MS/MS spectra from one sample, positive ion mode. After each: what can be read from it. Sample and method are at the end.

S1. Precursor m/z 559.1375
123.0423   9 "C5H8NaO2+",
147.1183   5,
169.0513   13 "C8H9O4+",
177.0544   32 "C8H10NaO3+",
237.1124   5,
291.0647   100 "C16H12NaO4+",
292.0681   14,
293.1364   6,
295.1560   6,
557.2952   10
Ion formula probably C32H24NaO8+. Elutes at 288 s.

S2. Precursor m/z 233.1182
93.0707   5 "C7H9+ loss of C7H8O3",
107.0872   6,
121.0294   100 "C7H5O2+ loss of C7H12O",
122.0326   4,
145.1014   10 "C11H13+ loss of C3H4O3",
149.0606   98 "C9H9O2+ loss of C5H8O",
150.0618   12,
187.1479   19,
205.1212   8,
215.1482   6
Composition C14H17O3+; not identified further. This scan alone may not settle the call. Elutes at 289 s.

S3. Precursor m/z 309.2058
81.0716   15,
91.0563   17,
95.0872   14,
109.1018   12 "C8H13+",
117.0702   12 "C9H9+ loss of C9H20O4",
119.0852   18,
123.0822   16,
137.0607   100 "C8H9O2+ loss of C10H20O2",
145.1004   15,
147.1174   15 "C11H15+ loss of C7H14O4"
Likely formula C18H28O4 ([M+H]+, ion C18H29O4+). Elutes at 315 s.
Chance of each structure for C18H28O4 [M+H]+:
5-O-Methylembelin, CCCCCCCCCCCC1=C(O)C(=O)C=C(OC)C1=O (0.35)
not listed (0.65)

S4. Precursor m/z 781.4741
129.0555   14 "C6H9O3+",
141.0195   31 "C6H5O4+",
159.0296   16 "C6H7O5+",
203.1800   37 "C15H23+",
207.1751   17 "C14H23O+",
219.1751   16 "C15H23O+",
423.3619   100,
424.3665   33,
441.3724   78,
442.3757   28
Likely formula C42H68O13 ([M+H]+, ion C42H69O13+). Class: Prenol lipids. Elutes at 318 s.

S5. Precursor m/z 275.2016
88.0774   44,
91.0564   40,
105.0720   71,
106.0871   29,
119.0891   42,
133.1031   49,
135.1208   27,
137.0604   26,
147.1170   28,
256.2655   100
Ion formula probably C18H27O2+. Elutes at 321 s.

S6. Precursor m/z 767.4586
141.0191   43 "C6H5O4+",
189.1651   17 "C14H21+",
203.1804   35 "C15H23+",
221.1910   17 "C15H25O+",
233.1920   18 "C16H25O+",
247.2061   18 "C17H27O+",
423.3636   97 "C30H47O+",
424.3672   39,
441.3741   100 "C30H49O2+",
442.3780   26
[M+H]+ of C41H66O13; probably Soyasaponin IV, CC1(C)CC(O)C2(C)CCC3(C)C(=CCC4C5(C)CCC(OC6OC(C(=O)O)C(O)C(O)C6OC6OCC(O)C(O)C6O)C(C)(CO)C5CCC43C)C2C1 or a near isomer. Elutes at 324 s.
Chance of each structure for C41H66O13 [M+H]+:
Soyasaponin IV, CC1(C)CC(O)C2(C)CCC3(C)C(=CCC4C5(C)CCC(OC6OC(C(=O)O)C(O)C(O)C6OC6OCC(O)C(O)C6O)C(C)(CO)C5CCC43C)C2C1 (0.31)
CC1(C)CC(O)C2(C)CCC3(C)C(=CCC4C5(C)CCC(OC6OC(C(=O)O)C(O)C(O)C6OC6OC(CO)C(O)C6O)C(C)(CO)C5CCC43C)C2C1 (0.05)
not listed (0.64)

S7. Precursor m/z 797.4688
141.0192   44 "C6H5O4+",
159.0300   16 "C6H7O5+",
163.0609   19 "C6H11O5+",
203.1801   30 "C15H23+",
217.1955   20 "C16H25+",
405.3528   16 "C30H45+",
423.3627   100 "C30H47O+",
424.3669   38,
441.3734   78 "C30H49O2+",
442.3776   27
Tentatively Soyasaponin III, CC1(C)CC(O)C2(C)CCC3(C)C(=CCC4C5(C)CCC(OC6OC(C(=O)O)C(O)C(O)C6OC6OC(CO)C(O)C(O)C6O)C(C)(CO)C5CCC43C)C2C1 or a related isomer (C42H68O14, [M+H]+). Class: Prenol lipids. Elutes at 324 s.
Chance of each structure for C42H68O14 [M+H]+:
Soyasaponin III, CC1(C)CC(O)C2(C)CCC3(C)C(=CCC4C5(C)CCC(OC6OC(C(=O)O)C(O)C(O)C6OC6OC(CO)C(O)C(O)C6O)C(C)(CO)C5CCC43C)C2C1 (0.69)
CC1(C)CC2C3=CCC4C5(C)CCC(OC6OC(C(=O)O)C(O)C(O)C6OC6OC(CO)C(O)C(O)C6O)C(C)(CO)C5CCC4(C)C3(C)CCC2(C)CC1O (0.07)
not listed (0.24)

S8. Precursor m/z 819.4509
195.1045   2,
269.0655   2 "C10H14NaO7+",
343.0673   4,
361.0727   24,
362.0793   3,
427.2213   1 "C18H35O11+",
428.2255   2,
441.1966   1 "C16H34NaO12+",
481.3697   2,
819.4501   100 "precursor"
Tentatively Soyasaponin III, CC1(C)CC(O)C2(C)CCC3(C)C(=CCC4C5(C)CCC(OC6OC(C(=O)O)C(O)C(O)C6OC6OC(CO)C(O)C(O)C6O)C(C)(CO)C5CCC43C)C2C1 or a related isomer (C42H68O14, [M+Na]+). Class: Prenol lipids. Elutes at 328 s.
Chance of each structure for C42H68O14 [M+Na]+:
Soyasaponin III, CC1(C)CC(O)C2(C)CCC3(C)C(=CCC4C5(C)CCC(OC6OC(C(=O)O)C(O)C(O)C6OC6OC(CO)C(O)C(O)C6O)C(C)(CO)C5CCC43C)C2C1 (0.56)
CC1(C)CC2C3=CCC4C5(C)CCC(OC6OC(C(=O)O)C(O)C(O)C6OC6OC(CO)C(O)C(O)C6O)C(C)(CO)C5CCC4(C)C3(C)CCC2(C)CC1O (0.06)
CC1(C)CCC2(CO)C(O)CC3(C)C(=CCC4C5(C)CCC(OC6OC(C(=O)O)C(O)C(O)C6OC6OC(CO)C(O)C(O)C6O)C(C)(C)C5CCC43C)C2C1 (0.06)
not listed (0.32)

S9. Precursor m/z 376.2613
208.1460   4 "C11H18N3O+ loss of C10H16O2",
209.1302   19 "C11H17N2O2+ loss of C10H17NO",
218.1299   7 "C12H16N3O+ loss of C9H18O2",
275.1767   11 "C16H23N2O2+ from *c1cc(NC(=O)C(C)(C)C)cc(NC(=O)C(C)(C)C)c1",
292.2039   24 "C16H26N3O2+ from *Nc1cc(NC(=O)C(C)(C)C)cc(NC(=O)C(C)(C)C)c1",
293.1887   15 "C16H25N2O3+ loss of C5H9N",
302.1866   30 "C17H24N3O2+ loss of C4H10O",
303.1916   5,
358.2482   4,
376.2602   100 "precursor"
[M+H]+ of C21H33N3O3, probably CC(C)(C)C(=O)Nc1cc(NC(=O)C(C)(C)C)cc(NC(=O)C(C)(C)C)c1. Class: Benzene and substituted derivatives. Elutes at 332 s.
Chance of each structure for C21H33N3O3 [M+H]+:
CC(C)(C)C(=O)Nc1cc(NC(=O)C(C)(C)C)cc(NC(=O)C(C)(C)C)c1 (0.71)
not listed (0.29)

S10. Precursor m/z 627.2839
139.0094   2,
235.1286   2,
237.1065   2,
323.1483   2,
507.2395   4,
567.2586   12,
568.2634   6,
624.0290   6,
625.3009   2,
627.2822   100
Ion formula probably C35H39N4O7+. This scan alone may not settle the call. Elutes at 359 s.

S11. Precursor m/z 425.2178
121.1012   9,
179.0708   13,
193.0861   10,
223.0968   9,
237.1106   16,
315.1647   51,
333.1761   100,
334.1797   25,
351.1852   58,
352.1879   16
By mass alone: 121.1012 C9H13+. No formula scored well. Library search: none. Elutes at 373 s.

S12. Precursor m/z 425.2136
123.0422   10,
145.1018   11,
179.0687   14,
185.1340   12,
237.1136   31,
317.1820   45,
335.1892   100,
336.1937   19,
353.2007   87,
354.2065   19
By mass alone: 145.1018 C11H13+. No formula scored well. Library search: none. Elutes at 389 s.

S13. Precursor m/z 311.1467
102.0926   51,
179.0697   86 "C8H12NaO3+ loss of C6H12O3",
181.0853   44 "C8H14NaO3+ loss of C6H10O3",
184.8895   38,
195.1020   39 "C11H15O3+ loss of C3H9NaO3",
237.1094   67,
251.1265   100 "C12H20NaO4+ loss of C2H4O2",
253.1399   38,
309.1301   39,
309.1685   54
Ion formula probably C14H24NaO6+. This scan alone may not settle the call. Elutes at 544 s.

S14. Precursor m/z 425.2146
123.0421   37 "C5H8NaO2+",
151.0749   21 "C7H12NaO2+",
179.0704   25 "C10H11O3+",
181.0877   30 "C10H13O3+",
193.0831   22,
195.1002   38 "C9H16NaO3+",
235.1319   24 "C12H20NaO3+ loss of C8H14O5",
237.1107   100 "C11H18NaO4+ loss of C9H16O4",
295.1527   22 "C14H24NaO5+ loss of C6H10O3",
423.2376   22
Likely formula C20H34O8 ([M+Na]+, ion C20H34NaO8+). Elutes at 549 s.

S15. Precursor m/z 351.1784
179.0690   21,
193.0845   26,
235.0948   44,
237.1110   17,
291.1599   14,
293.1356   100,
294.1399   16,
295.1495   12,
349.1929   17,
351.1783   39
Likely formula C17H28O6 ([M+Na]+, ion C17H28NaO6+). Elutes at 550 s.

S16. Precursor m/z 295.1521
90.9800   6 "C3NaO2+",
123.0424   14 "C5H8NaO2+ loss of C9H16O3",
179.0677   67,
180.0731   8,
181.0804   5,
195.1014   19 "C9H16NaO3+ loss of C5H8O2",
235.0948   16 "C11H16NaO4+ loss of C3H8O",
237.1109   100 "C11H18NaO4+ loss of C3H6O",
293.1748   8,
295.1541   15 "precursor"
Ion formula probably C14H24NaO5+. Elutes at 558 s.
Chance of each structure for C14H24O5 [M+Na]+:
1,2-bis[(4S)-2,2-dimethyl-1,3-dioxolan-4-yl]but-3-en-2-ol, C=CC(O)(CC1COC(C)(C)O1)C1COC(C)(C)O1 (0.16)
not listed (0.84)

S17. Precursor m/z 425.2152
123.0424   41 "C5H8NaO2+",
177.0910   19,
179.0686   44 "C8H12NaO3+",
193.0843   24 "C9H14NaO3+",
195.1001   39 "C9H16NaO3+",
235.1316   26 "C12H20NaO3+ loss of C8H14O5",
237.1097   100,
295.1527   34 "C14H24NaO5+ loss of C6H10O3",
423.1978   18,
425.2170   22 "precursor"
Likely formula C20H34O8 ([M+Na]+, ion C20H34NaO8+). Elutes at 580 s.

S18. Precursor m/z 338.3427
83.0875   92,
95.0863   57 "C7H11+",
97.1023   95 "C7H13+",
100.0766   62 "C5H10NO+",
109.1006   60,
114.0918   68 "C6H12NO+",
121.1027   70 "C9H13+",
125.0970   44 "C8H13O+",
135.1180   100 "C10H15+",
338.3418   71 "precursor"
Likely formula C22H43NO ([M+H]+, ion C22H44NO+). Class: Fatty Acyls. Elutes at 581 s.

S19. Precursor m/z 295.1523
123.0430   16 "C5H8NaO2+ loss of C9H16O3",
137.0560   8,
179.0685   99 "C8H12NaO3+ loss of C6H12O2",
195.0994   25 "C9H16NaO3+ loss of C5H8O2",
235.0949   19 "C11H16NaO4+ loss of C3H8O",
237.1103   100 "C11H18NaO4+ loss of C3H6O",
238.1118   8,
293.1363   11,
293.1722   7,
295.1527   15 "precursor"
Ion formula probably C14H24NaO5+. Elutes at 589 s.
Chance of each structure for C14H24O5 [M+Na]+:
1,2-bis[(4S)-2,2-dimethyl-1,3-dioxolan-4-yl]but-3-en-2-ol, C=CC(O)(CC1COC(C)(C)O1)C1COC(C)(C)O1 (0.16)
not listed (0.84)

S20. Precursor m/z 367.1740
121.0634   40 "C6H10NaO+",
123.0429   58 "C5H8NaO2+",
137.0576   25 "C6H10NaO2+",
179.0689   82 "C8H12NaO3+ loss of C9H16O4",
193.0837   31 "C9H14NaO3+ loss of C8H14O4",
195.0990   32,
237.1108   100 "C11H18NaO4+ loss of C6H10O3",
307.1533   25 "C15H24NaO5+ loss of C2H4O2",
365.1959   32,
367.1710   34 "precursor"
Likely formula C17H28O7 ([M+Na]+, ion C17H28NaO7+). This scan alone may not settle the call. Elutes at 597 s.

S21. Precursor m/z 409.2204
123.0419   32 "C5H8NaO2+",
177.0906   16 "C9H14NaO2+",
179.0679   43,
195.1013   18 "C9H16NaO3+",
221.1148   16,
237.1105   100 "C11H18NaO4+ loss of C9H16O3",
349.1646   16 "C17H26NaO6+ loss of C3H8O",
351.1789   28 "C17H28NaO6+ loss of C3H6O",
407.2361   17,
409.2196   27 "precursor"
Ion formula probably C20H34NaO7+. This spectrum alone may not be enough to confirm it. Elutes at 601 s.

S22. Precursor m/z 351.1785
123.0429   17 "C5H8NaO2+",
179.0688   23 "C8H12NaO3+ loss of C9H16O3",
193.0851   11 "C9H14NaO3+ loss of C8H14O3",
235.0947   76 "C11H16NaO4+ loss of C6H12O2",
237.1101   20 "C11H18NaO4+ loss of C6H10O2",
291.1571   10 "C15H24NaO4+ loss of C2H4O2",
293.1361   100 "C14H22NaO5+ loss of C3H6O",
294.1381   17,
349.1969   10,
351.1784   37 "precursor"
Likely formula C17H28O6 ([M+Na]+, ion C17H28NaO6+). Elutes at 615 s.

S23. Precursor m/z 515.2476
123.0425   100 "C5H8NaO2+",
137.0574   52 "C6H10NaO2+",
179.0685   35 "C8H12NaO3+",
181.0835   66,
195.1002   44 "C9H16NaO3+",
197.0774   46,
209.0769   28,
237.1104   71 "C11H18NaO4+",
251.1274   26 "C12H20NaO4+",
311.1468   31 "C14H24NaO6+"
Ion formula probably C23H40NaO11+. This scan alone may not settle the call. Elutes at 620 s.

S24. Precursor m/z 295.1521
123.0418   14 "C5H8NaO2+ loss of C9H16O3",
179.0683   94 "C8H12NaO3+ loss of C6H12O2",
180.0715   8,
195.1003   25 "C9H16NaO3+ loss of C5H8O2",
235.0942   23,
235.1308   7 "C12H20NaO3+ loss of C2H4O2",
237.1102   100 "C11H18NaO4+ loss of C3H6O",
238.1130   11,
293.1342   10,
295.1512   14 "precursor"
Ion formula probably C14H24NaO5+. Elutes at 620 s.
Chance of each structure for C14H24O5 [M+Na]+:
1,2-bis[(4S)-2,2-dimethyl-1,3-dioxolan-4-yl]but-3-en-2-ol, C=CC(O)(CC1COC(C)(C)O1)C1COC(C)(C)O1 (0.16)
not listed (0.84)

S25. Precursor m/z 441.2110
123.0421   100 "C5H8NaO2+",
137.0579   39 "C6H10NaO2+",
181.0842   42 "C8H14NaO3+",
195.1003   35 "C9H16NaO3+",
209.0790   37 "C9H14NaO4+",
237.1100   90 "C11H18NaO4+",
251.1271   54 "C12H20NaO4+ loss of C8H14O5",
267.1208   39 "C12H20NaO5+ loss of C8H14O4",
295.1518   42 "C14H24NaO5+ loss of C6H10O4",
439.2339   42
Likely formula C20H34O9 ([M+Na]+, ion C20H34NaO9+). This scan alone may not settle the call. Elutes at 625 s.

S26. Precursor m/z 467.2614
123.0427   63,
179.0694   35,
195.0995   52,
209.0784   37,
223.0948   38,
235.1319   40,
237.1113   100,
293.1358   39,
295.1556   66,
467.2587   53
No formula scored well. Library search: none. Elutes at 625 s.

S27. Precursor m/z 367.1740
121.0631   38 "C6H10NaO+",
123.0418   44 "C5H8NaO2+",
137.0578   25 "C6H10NaO2+",
179.0685   64 "C8H12NaO3+ loss of C9H16O4",
181.0843   19 "C8H14NaO3+ loss of C9H14O4",
193.0840   25 "C9H14NaO3+ loss of C8H14O4",
195.1017   26 "C11H15O3+ loss of C6H13NaO4",
237.1110   100 "C11H18NaO4+ loss of C6H10O3",
309.1683   26 "C15H26NaO5+ loss of C2H2O2",
365.1967   23
Likely formula C17H28O7 ([M+Na]+, ion C17H28NaO7+). This scan alone may not settle the call. Elutes at 630 s.

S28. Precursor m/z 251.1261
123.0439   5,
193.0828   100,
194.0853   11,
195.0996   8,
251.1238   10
Ion formula probably C12H20NaO4+. This scan alone may not settle the call. Elutes at 633 s.

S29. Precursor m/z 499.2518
123.0430   72 "C5H8NaO2+",
137.0580   38 "C6H10NaO2+",
158.9656   49,
179.0686   51 "C8H12NaO3+",
181.0826   50,
195.1000   49 "C9H16NaO3+",
235.1320   34 "C12H20NaO3+",
237.1105   100 "C11H18NaO4+",
295.1515   59,
497.2696   33
Ion formula probably C23H40NaO10+. This scan alone may not settle the call. Elutes at 634 s.

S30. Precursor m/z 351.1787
123.0423   18 "C5H8NaO2+",
179.0694   18 "C8H12NaO3+ loss of C9H16O3",
181.0836   9,
193.0853   11 "C9H14NaO3+ loss of C8H14O3",
235.0944   71 "C11H16NaO4+ loss of C6H12O2",
237.1095   21,
293.1362   100 "C14H22NaO5+ loss of C3H6O",
294.1411   13,
349.1895   12,
351.1793   36 "precursor"
Likely formula C17H28O6 ([M+Na]+, ion C17H28NaO6+). Elutes at 648 s.

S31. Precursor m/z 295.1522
90.9774   20,
123.0419   16 "C5H8NaO2+ loss of C9H16O3",
179.0685   100 "C8H12NaO3+ loss of C6H12O2",
180.0709   9,
195.0998   27 "C9H16NaO3+ loss of C5H8O2",
235.0947   21 "C11H16NaO4+ loss of C3H8O",
237.1108   81 "C11H18NaO4+ loss of C3H6O",
238.1160   10,
293.1353   10,
295.1524   11 "precursor"
Ion formula probably C14H24NaO5+. Elutes at 651 s.
Chance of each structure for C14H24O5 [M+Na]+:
1,2-bis[(4S)-2,2-dimethyl-1,3-dioxolan-4-yl]but-3-en-2-ol, C=CC(O)(CC1COC(C)(C)O1)C1COC(C)(C)O1 (0.16)
not listed (0.84)

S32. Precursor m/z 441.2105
123.0425   92 "C5H8NaO2+",
179.0681   30 "C8H12NaO3+",
181.0845   28 "C8H14NaO3+",
193.0848   39 "C9H14NaO3+",
195.0992   35,
197.0797   31 "C8H14NaO4+",
235.1314   30 "C12H20NaO3+",
237.1107   100 "C11H18NaO4+",
251.1249   51,
295.1520   28 "C14H24NaO5+ loss of C6H10O4"
Likely formula C20H34O9 ([M+Na]+, ion C20H34NaO9+). This scan alone may not settle the call. Elutes at 655 s.

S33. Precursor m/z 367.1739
121.0639   30 "C6H10NaO+",
123.0429   52 "C5H8NaO2+",
137.0583   33 "C6H10NaO2+",
179.0681   70 "C8H12NaO3+ loss of C9H16O4",
181.0840   27 "C8H14NaO3+ loss of C9H14O4",
183.0631   25 "C7H12NaO4+ loss of C10H16O3",
193.0837   31 "C9H14NaO3+ loss of C8H14O4",
195.1001   24 "C9H16NaO3+ loss of C8H12O4",
237.1102   100 "C11H18NaO4+ loss of C6H10O3",
309.1682   25 "C15H26NaO5+ loss of C2H2O2"
Likely formula C17H28O7 ([M+Na]+, ion C17H28NaO7+). This scan alone may not settle the call. Elutes at 660 s.

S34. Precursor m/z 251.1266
193.0841   100 "C9H14NaO3+ loss of C3H6O",
194.0875   13,
195.1037   6 "C11H15O3+ loss of CH5NaO",
251.1245   24 "precursor"
Likely formula C12H20O4 ([M+Na]+, ion C12H20NaO4+). Elutes at 666 s.

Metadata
Sample origin: Ceratotherium simum simum
Mass spectrometer: maXis
Study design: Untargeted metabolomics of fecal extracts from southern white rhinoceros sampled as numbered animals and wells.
Extract: methanol
Material: feces
Method: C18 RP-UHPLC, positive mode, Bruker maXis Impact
Project: SD Zoo - TheWilds - Maxis
